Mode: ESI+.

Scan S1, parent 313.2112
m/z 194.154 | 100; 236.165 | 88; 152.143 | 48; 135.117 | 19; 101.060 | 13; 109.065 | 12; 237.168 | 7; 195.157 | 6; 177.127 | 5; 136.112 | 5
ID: By mass alone: 152.143 C10H18N+, 135.117 C10H15+, 109.065 C7H9O+, 101.060 C5H9O2+. Candidate ion formulas, none certain: C16H29N2O4+ 0.22. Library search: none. Retention 279 s.

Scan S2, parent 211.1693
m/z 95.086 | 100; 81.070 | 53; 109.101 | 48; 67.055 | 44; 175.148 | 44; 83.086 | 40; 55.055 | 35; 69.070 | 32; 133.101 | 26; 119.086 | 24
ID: Likely the lipid FA 13:1;O (C13H24O3, [M+H-H2O]+). Retention 280 s.
Assigned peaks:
  175.148: C13H19+ loss of 2 H2O
  133.101: C10H13+ loss of C3H10O2
  109.101: C8H13+ loss of C5H10O2
  95.086: C7H11+ loss of C6H12O2
  83.086: C6H11+ loss of C7H12O2
  81.070: C6H9+ loss of C7H14O2
  69.070: C5H9+ loss of C8H14O2
  67.055: C5H7+ loss of C8H16O2
  55.055: C4H7+ loss of C9H16O2

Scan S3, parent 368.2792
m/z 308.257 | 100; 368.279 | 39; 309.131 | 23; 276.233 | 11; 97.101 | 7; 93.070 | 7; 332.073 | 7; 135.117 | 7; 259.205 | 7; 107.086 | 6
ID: Composition C21H38NO4+; not identified further. Retention 288 s.

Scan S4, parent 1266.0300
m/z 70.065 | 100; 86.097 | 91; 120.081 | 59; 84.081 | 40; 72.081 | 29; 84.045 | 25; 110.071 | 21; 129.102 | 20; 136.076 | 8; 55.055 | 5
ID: By mass alone: 136.076 C8H10NO+, 129.102 C6H13N2O+, 120.081 C8H10N+, 110.071 C5H8N3+, 86.097 C5H12N+, 84.081 C5H10N+, 84.045 C4H6NO+, 72.081 C4H10N+, 70.065 C4H8N+, 55.055 C4H7+. Commonly read as 120.081 (phenylalanine immonium), 110.071 (histidine immonium), 86.097 (leucine or isoleucine immonium), though other structures fit. No formula scored well. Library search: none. Retention 277 s.

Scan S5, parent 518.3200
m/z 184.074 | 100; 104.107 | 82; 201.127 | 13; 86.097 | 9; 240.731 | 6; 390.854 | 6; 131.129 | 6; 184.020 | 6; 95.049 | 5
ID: By mass alone: 131.129 C5H15N4+, 104.107 C5H14NO+, 86.097 C5H12N+. Commonly read as 104.107 (choline), though other structures fit. No formula scored well. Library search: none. Retention 288 s.

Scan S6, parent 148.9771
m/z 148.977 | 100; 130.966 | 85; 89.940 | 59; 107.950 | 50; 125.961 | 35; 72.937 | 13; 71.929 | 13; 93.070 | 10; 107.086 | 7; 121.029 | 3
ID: Probably not a sample metabolite as such: iron adduct ion, FeC2H7NO3+. Retention 289 s.

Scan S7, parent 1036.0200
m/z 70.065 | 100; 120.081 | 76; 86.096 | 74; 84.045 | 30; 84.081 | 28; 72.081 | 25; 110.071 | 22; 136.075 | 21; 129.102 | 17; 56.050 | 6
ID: By mass alone: 136.075 C8H10NO+, 129.102 C6H13N2O+, 120.081 C8H10N+, 110.071 C5H8N3+, 86.096 C5H12N+, 84.081 C5H10N+, 84.045 C4H6NO+, 72.081 C4H10N+, 70.065 C4H8N+, 56.050 C3H6N+. Commonly read as 136.075 (tyrosine immonium), 120.081 (phenylalanine immonium), 110.071 (histidine immonium), though other structures fit. No formula scored well. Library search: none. Retention 272 s.

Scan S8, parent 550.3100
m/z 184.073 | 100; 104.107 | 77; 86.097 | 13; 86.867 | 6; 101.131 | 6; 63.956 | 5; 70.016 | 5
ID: By mass alone: 104.107 C5H14NO+, 86.097 C5H12N+. Commonly read as 104.107 (choline), though other structures fit. No formula scored well. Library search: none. Retention 287 s.

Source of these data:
Organism: Mus musculus
Instrument: Q Exactive
Preparation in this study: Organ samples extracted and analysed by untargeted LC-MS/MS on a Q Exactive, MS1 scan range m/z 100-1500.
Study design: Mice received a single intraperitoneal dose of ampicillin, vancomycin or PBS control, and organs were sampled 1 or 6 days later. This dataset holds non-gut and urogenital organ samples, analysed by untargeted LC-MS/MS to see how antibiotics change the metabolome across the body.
Sex: female
Material: blood
Data set: ABX 3D Mouse Plates 22-28
Keywords: 3DMouse
